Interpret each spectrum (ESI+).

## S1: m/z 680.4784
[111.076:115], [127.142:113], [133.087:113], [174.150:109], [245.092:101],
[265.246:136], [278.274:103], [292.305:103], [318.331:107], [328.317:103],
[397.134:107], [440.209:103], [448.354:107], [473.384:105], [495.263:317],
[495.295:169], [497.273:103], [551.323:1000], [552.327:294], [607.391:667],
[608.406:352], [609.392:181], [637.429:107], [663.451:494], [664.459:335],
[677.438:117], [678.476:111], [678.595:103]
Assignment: Ion formula probably C42H67NO4P+. Eluted at 665 s.

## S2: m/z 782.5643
[86.095:61] = C5H12N+, [124.084:83], [146.979:373], [147.984:57], [184.073:1000] = C5H15NO4P+,
[185.074:50], [263.994:44], [467.246:43], [575.510:51], [576.509:42] = C33H71NO4P+,
[577.526:65], [597.486:52], [598.482:42], [599.500:42] = C39H67O4+, [607.385:42],
[608.390:45], [721.477:125], [723.487:78], [724.492:45] = C40H71NO8P+ (C4H10 lost), [724.532:40] = C41H75NO7P+ (C3H6O lost),
[779.564:73], [780.554:153], [782.572:201] = precursor
Assignment: Ion formula probably C44H81NO8P+. Class: Glycerophospholipids. Confidence 0.70. Eluted at 662 s.

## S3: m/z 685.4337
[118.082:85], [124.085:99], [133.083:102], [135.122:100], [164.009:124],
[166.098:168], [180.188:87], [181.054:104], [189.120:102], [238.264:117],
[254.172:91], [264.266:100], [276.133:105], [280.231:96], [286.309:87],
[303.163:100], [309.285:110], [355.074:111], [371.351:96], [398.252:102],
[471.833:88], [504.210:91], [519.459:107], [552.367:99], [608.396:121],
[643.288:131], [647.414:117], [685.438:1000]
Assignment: Composition C42H63NaO4P+; not identified further. This ion alone may not settle the call. Eluted at 662 s.

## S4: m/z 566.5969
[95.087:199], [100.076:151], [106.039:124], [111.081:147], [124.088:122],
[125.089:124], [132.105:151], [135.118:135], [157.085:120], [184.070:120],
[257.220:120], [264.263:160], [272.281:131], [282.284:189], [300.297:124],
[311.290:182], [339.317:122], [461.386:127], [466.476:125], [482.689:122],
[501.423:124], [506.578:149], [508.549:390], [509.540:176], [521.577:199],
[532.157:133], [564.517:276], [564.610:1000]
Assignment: Losses from the precursor: CH3NO to 521.577, C2H4O2 to 506.578. Small ions: 135.118 C10H15+, 111.081 C7H11O+, 100.076 C5H10NO+. Formula: undetermined. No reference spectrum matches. Eluted at 658 s.

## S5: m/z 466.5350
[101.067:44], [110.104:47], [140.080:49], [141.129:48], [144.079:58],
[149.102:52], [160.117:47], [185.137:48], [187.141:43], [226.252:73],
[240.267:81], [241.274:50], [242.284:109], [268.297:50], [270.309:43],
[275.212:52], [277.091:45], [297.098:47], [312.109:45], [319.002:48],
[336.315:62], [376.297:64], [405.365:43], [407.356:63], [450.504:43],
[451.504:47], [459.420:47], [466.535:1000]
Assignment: Composition C32H68N+; not identified further. Eluted at 691 s.

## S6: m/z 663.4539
[105.067:82], [126.062:84], [153.127:96] = C10H17O+, [172.128:96], [215.095:84],
[239.093:83], [264.273:162], [300.156:82], [340.725:82], [383.151:117],
[439.202:333] = C26H32O4P+, [495.266:823] = C30H40O4P+, [496.266:456], [508.549:92], [513.293:83],
[551.078:112], [551.328:1000] = C34H48O4P+, [551.417:89], [552.342:159], [553.328:136],
[602.573:83], [607.391:393] = C38H56O4P+ (C4H8 lost), [608.387:197], [609.401:129], [659.636:92],
[661.509:145], [661.651:176], [663.456:278] = precursor
Assignment: Likely formula C42H63O4P ([M+H]+, ion C42H64O4P+). Class: Organic phosphoric acids and derivatives. Confidence 0.79. Eluted at 674 s.
Possible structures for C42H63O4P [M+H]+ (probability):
- 0.43 Tris(2,4-di-tert-butylphenyl)phosphate, CC(C)(C)c1ccc(OP(=O)(Oc2ccc(C(C)(C)C)cc2C(C)(C)C)Oc2ccc(C(C)(C)C)cc2C(C)(C)C)c(C(C)(C)C)c1
- 0.04 tris(2,5-ditert-butylphenyl) phosphate, CC(C)(C)c1ccc(C(C)(C)C)c(OP(=O)(Oc2cc(C(C)(C)C)ccc2C(C)(C)C)Oc2cc(C(C)(C)C)ccc2C(C)(C)C)c1
- 0.03 tris(2,6-ditert-butylphenyl) phosphate, CC(C)(C)c1cccc(C(C)(C)C)c1OP(=O)(Oc1c(C(C)(C)C)cccc1C(C)(C)C)Oc1c(C(C)(C)C)cccc1C(C)(C)C
- 0.50 not listed

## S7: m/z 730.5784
[103.035:50], [135.080:63] = C9H11O+, [155.108:50], [165.108:53], [184.072:1000] = C5H15NO4P+,
[184.118:50], [185.076:74], [250.255:50], [252.275:100], [254.277:49],
[260.162:50], [264.270:329] = C18H34N+, [265.324:52], [339.289:70] = C21H39O3+, [459.420:50] = C31H55O2+,
[532.514:148], [533.514:63], [589.513:57], [589.551:117], [589.596:58],
[590.523:69] = C34H73NO4P+, [591.532:119] = C38H71O4+, [685.437:50], [686.439:146], [687.435:150],
[712.566:69] = C41H79NO6P+ (H2O lost), [728.566:62], [728.652:70]
Assignment: Ion formula probably C41H81NO7P+. This scan alone may not settle the call. Confidence 0.76. Eluted at 685 s.

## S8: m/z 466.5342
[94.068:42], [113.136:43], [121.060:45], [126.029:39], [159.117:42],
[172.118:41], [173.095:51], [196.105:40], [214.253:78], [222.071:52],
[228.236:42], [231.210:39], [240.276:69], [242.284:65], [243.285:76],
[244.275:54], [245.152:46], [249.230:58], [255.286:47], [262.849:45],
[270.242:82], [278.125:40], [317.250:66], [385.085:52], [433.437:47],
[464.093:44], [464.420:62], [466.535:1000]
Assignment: Ion formula probably C32H68N+. Eluted at 660 s.

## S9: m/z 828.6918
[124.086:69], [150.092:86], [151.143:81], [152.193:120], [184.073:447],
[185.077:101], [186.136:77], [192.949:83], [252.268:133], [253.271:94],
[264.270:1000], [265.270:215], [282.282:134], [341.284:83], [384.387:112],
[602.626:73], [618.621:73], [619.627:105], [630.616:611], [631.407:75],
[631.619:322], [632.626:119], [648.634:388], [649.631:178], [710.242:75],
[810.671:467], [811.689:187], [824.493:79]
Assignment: Small ions: 150.092 C9H12NO+, 124.086 C6H10N3+. Formula: undetermined. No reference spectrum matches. Eluted at 686 s.

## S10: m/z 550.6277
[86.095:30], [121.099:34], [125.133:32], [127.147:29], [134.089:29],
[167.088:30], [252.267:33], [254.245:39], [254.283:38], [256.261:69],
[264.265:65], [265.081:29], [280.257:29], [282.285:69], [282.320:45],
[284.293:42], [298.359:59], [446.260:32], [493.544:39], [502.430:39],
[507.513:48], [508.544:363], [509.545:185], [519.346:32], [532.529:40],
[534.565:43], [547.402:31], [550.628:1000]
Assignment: Ion formula probably C38H80N+. Eluted at 669 s.

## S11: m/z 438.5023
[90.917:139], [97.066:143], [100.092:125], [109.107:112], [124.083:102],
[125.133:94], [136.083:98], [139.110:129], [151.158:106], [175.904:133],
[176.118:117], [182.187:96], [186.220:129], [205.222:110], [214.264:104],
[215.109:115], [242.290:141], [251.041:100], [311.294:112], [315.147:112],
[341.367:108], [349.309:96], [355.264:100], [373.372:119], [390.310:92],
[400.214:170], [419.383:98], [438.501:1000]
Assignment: Ion formula probably C30H64N+. This scan alone may not settle the call. Some main peaks are unassigned, so the spectrum may be mixed. Eluted at 653 s.

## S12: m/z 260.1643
[77.030:51], [93.063:58], [105.028:51], [111.063:55], [118.065:66] = C8H8N+,
[132.076:53], [133.049:140], [134.055:54], [136.083:66], [146.060:427] = C9H8NO+,
[146.930:55], [147.066:427], [148.071:97], [150.057:52], [162.100:64],
[174.053:68], [175.063:1000] = C10H9NO2+•, [176.065:195], [186.058:80], [188.068:458],
[189.073:166], [193.071:58], [200.078:58], [202.082:55], [202.133:60],
[203.100:74], [216.122:56], [260.164:790] = precursor
Assignment: Likely formula C16H21NO2 ([M+H]+, ion C16H22NO2+). This scan alone may not settle the call. Confidence 0.84. Eluted at 667 s.
Possible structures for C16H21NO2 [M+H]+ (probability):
- 0.15 2-heptyl-3-hydroxy-4(1H)-Quinolone, CCCCCCCc1nc2ccccc2c(O)c1O
- 0.85 not listed

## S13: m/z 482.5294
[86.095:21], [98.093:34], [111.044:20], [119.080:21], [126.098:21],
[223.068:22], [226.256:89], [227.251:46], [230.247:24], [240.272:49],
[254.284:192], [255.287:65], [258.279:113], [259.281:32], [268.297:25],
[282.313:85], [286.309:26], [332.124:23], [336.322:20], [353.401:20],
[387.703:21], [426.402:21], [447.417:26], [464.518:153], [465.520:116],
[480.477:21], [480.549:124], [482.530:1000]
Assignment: Ion formula probably C32H68NO+. The call may need more than this one scan. Eluted at 680 s.

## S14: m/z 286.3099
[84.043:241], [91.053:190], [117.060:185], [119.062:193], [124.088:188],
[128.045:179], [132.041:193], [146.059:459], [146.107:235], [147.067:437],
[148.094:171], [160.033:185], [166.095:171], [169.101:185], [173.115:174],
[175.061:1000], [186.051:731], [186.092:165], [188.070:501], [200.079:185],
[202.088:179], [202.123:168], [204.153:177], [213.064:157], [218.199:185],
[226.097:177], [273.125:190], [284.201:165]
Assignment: Ion formula probably C18H40NO+. This scan alone may not settle the call. Some main peaks are unassigned, so the spectrum may be mixed. Eluted at 657 s.

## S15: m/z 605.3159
[91.052:188], [124.083:103], [125.066:93], [144.091:105], [147.116:208] = C11H15+,
[159.082:105], [185.134:110], [191.157:99], [193.045:103], [201.041:95],
[215.141:427], [223.050:417], [225.064:113], [241.056:119], [243.173:103] = C17H23O+,
[268.324:99], [271.206:244] = C19H27O+, [271.239:109], [279.115:1000], [280.117:229],
[297.126:168], [335.174:520] = C12H33O6P2+, [336.177:143], [343.082:130], [344.091:130],
[417.154:166], [545.534:106], [605.316:338] = precursor
Assignment: [M+H]+ of C33H50O6P2; probably Bis (2,4-di-tert-butylphenyl) pentaerythritol diphosphite, CC(C)(C)c1ccc(OP2OCC3(CO2)COP(Oc2ccc(C(C)(C)C)cc2C(C)(C)C)OC3)c(C(C)(C)C)c1 or a near isomer. Class: Benzene and substituted derivatives. This scan alone may not settle the call. Confidence 0.75. Eluted at 690 s.
Possible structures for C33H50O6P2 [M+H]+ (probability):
- 0.36 Bis (2,4-di-tert-butylphenyl) pentaerythritol diphosphite, CC(C)(C)c1ccc(OP2OCC3(CO2)COP(Oc2ccc(C(C)(C)C)cc2C(C)(C)C)OC3)c(C(C)(C)C)c1
- 0.04 CC(C)Cc1ccc(OP2OCC3(COP(Oc4ccc(C(C)(C)C)cc4CC(C)C)OC3)CO2)c(C(C)(C)C)c1
- 0.03 CC(C)(C)c1cccc(C(C)(C)C)c1OP1OCC2(CO1)COP(Oc1c(C(C)(C)C)cccc1C(C)(C)C)OC2
- 0.57 not listed

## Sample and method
Organism listed for the study: Pseudomonas aeruginosa group
Instrument: maXis
Sample: health: cystic fibrosis; material: sputum culture in artificial CF medium; setting: pH 7.5
Study: WinCF pH Experiments
